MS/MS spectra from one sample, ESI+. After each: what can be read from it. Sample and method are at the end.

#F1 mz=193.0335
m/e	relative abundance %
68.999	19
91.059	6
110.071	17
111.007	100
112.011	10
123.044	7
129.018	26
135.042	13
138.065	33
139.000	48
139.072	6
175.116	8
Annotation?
Precursor loses 3 H2O to 139.000, CH2O2 + H2O to 129.018. Composition C6H9O7+; not identified further. This ion alone may not settle the call. Elutes at 0.3 min.

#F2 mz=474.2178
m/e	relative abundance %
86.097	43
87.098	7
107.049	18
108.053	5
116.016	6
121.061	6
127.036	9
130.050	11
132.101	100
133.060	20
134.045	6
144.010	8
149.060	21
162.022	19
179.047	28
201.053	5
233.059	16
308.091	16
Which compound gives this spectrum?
By mass alone: 132.101 C6H14NO2+, 107.049 C7H7O+, 86.097 C5H12N+. Commonly read as 86.097 (leucine or isoleucine immonium), though other structures fit. Formula: undetermined. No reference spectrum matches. Elutes at 0.4 min.

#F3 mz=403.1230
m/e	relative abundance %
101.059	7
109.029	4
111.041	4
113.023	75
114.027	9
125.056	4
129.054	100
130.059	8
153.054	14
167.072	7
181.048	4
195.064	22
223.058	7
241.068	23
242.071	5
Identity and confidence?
Precursor loses C6H10O5 to 241.068. Ion C17H23O11+, likely [M+H]+ of C17H22O11; structure open. Elutes at 1.1 min.

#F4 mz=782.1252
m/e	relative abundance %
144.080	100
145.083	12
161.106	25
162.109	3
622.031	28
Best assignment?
By mass alone: 161.106 C10H13N2+, 144.080 C10H10N+. Formula: undetermined. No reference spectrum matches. Elutes at 1.2 min.

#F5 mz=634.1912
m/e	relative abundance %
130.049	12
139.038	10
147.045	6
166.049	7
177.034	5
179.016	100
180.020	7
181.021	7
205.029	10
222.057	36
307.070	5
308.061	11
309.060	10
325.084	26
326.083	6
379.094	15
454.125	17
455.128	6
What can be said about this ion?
Precursor loses C6H12O6 to 454.125. By mass alone: 130.049 C5H8NO3+. Formula: undetermined. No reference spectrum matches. Elutes at 1.7 min.

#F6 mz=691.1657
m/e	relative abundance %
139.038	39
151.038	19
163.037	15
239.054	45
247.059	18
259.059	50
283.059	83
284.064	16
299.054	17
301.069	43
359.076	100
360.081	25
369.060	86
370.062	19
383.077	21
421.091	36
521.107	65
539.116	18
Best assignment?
Peaks explained: 369.060 C19H13O8+, 359.076 C18H15O8+. Ion C35H31O15+, likely [M+H]+ of C35H30O15; structure open. Elutes at 3.1 min.

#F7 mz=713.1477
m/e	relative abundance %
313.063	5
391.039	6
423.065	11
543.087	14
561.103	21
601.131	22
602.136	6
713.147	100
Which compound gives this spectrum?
Ion C35H30NaO15+, likely [M+Na]+ of C35H30O15; structure open. This ion alone may not settle the call. Elutes at 3.1 min.

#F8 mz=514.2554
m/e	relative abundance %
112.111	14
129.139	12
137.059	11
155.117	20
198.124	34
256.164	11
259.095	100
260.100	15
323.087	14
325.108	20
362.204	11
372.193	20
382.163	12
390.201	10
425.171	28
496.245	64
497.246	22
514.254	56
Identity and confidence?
Precursor loses H2O to 496.245. Tentative composition C27H36N3O7+. Elutes at 3.4 min.

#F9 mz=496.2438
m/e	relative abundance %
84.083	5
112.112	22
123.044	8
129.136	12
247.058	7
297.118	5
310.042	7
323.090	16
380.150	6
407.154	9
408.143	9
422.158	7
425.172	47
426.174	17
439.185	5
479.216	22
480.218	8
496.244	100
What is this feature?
Precursor loses NH3 to 479.216. Ion C27H34N3O6+, likely [M+H]+ of C27H33N3O6; structure open. Elutes at 3.4 min.
Structure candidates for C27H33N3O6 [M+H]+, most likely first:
- 0.11 COc1ccc2cc1Oc1cc(cc(OC)c1O)C=CC(=O)NCCCCNCCCNC(=O)C=C2
- 0.09 COc1cc2cc(OC)c1C=CC(=O)NCCCCNCCCNC(=O)C=Cc1ccc(O)c(c1)O2
- 0.08 COc1c2ccc(c1OC)Oc1cc(ccc1O)C=CC(=O)NCCCNCCCCNC(=O)C=C2
- 0.72 not listed

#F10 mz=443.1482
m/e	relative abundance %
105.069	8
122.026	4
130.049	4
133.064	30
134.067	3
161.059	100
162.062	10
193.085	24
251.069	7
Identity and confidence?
Fragments: 161.059 C10H9O2+, 133.064 C9H9O+. Ion C19H27N2O8S+, likely [M+H]+ of C19H26N2O8S; structure open. Likely class: Carboxylic acids and derivatives. Elutes at 3.6 min.
Structure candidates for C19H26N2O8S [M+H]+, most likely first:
- 0.27 N-gamma-glutamyl-S-sinapyl-cysteine, COc1cc(C=CCSCC(NC(=O)CCC(N)C(=O)O)C(=O)O)cc(OC)c1O
- 0.73 not listed

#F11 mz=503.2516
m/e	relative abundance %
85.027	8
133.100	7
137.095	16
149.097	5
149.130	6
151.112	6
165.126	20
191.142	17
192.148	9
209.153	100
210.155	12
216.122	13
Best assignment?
By mass alone: 151.112 C10H15O+, 133.100 C10H13+, 85.027 C4H5O2+. Formula: undetermined. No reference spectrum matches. Elutes at 3.9 min.

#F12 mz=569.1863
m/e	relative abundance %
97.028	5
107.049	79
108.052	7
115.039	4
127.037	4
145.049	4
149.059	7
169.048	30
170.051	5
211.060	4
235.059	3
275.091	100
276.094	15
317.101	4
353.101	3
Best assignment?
Ion C26H33O14+, likely [M+H]+ of C26H32O14; structure open. Elutes at 4.0 min.
Structure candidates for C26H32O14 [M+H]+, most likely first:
- 0.30 O=C(CCc1ccc(O)cc1)c1c(O)cc(O)cc1OC1OC(COC2OCC(O)C(O)C2O)C(O)C(O)C1O
- 0.04 Phloretin xylosyl-galactoside, O=C(CCc1ccc(O)cc1)c1c(O)cc(O)cc1OC1OC(CO)C(O)C(O)C1OC1OC(CO)C(O)C1O
- 0.66 not listed

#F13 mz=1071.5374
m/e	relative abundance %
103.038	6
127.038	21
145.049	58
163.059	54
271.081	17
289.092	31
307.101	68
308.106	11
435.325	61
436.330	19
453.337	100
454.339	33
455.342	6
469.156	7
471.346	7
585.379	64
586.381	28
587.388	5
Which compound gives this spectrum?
Tentative composition C53H83O22+. Elutes at 4.7 min.

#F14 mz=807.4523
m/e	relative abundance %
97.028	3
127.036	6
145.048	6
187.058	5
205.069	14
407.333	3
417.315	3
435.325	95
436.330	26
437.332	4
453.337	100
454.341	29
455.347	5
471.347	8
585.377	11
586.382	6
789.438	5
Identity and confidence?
Tentative composition C43H67O14+. Elutes at 5.3 min.

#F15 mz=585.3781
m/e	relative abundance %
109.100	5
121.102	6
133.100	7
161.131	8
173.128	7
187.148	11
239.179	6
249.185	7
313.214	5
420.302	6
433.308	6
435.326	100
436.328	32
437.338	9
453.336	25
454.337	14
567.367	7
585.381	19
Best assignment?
Precursor loses C5H8O4 to 453.336. Tentative composition C35H53O7+. This ion alone may not settle the call. Elutes at 5.4 min.

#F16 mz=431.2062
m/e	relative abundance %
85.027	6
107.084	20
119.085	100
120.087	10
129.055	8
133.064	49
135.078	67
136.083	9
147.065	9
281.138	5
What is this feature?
Assigned ions: 133.064 C9H9O+, 119.085 C9H11+, 107.084 C8H11+. Tentative composition C24H31O7+. Elutes at 6.3 min.

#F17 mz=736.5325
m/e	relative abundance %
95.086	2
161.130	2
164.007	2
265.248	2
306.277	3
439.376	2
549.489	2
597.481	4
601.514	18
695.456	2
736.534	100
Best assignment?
Tentatively the lipid HexCer 34:2;O3 (C40H75NO9, [M+Na]+). This ion alone may not settle the call. Elutes at 9.9 min.

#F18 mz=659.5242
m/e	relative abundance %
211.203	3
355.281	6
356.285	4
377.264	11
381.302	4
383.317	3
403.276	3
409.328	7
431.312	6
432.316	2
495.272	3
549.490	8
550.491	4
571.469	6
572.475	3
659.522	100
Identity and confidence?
Tentative composition C39H72NaO6+. Elutes at 10.7 min.

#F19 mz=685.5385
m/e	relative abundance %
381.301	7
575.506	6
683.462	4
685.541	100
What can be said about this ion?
Tentative composition C43H73O6+. A better scan would help confirm this. Elutes at 10.8 min.

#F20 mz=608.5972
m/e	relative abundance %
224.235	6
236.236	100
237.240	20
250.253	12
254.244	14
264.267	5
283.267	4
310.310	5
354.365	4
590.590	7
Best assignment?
Tentative formulas, best first: C39H78NO3+ 0.82. The first would be C39H77NO3 as [M+H]+. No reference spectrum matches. Elutes at 10.9 min.

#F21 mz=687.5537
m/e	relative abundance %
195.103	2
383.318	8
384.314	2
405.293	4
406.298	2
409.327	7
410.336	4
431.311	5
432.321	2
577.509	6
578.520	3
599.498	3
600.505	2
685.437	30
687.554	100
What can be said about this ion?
Tentative composition C41H76NaO6+. A better scan would help confirm this. Elutes at 12.5 min.

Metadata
Source given for the study: food metagenome
Mass spectrometer: maXis
Material: citrus 2-pressed juice
Extract: ethanol extraction
Method: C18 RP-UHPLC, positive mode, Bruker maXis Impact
Beverage category: plant
Study: GFOP beverage
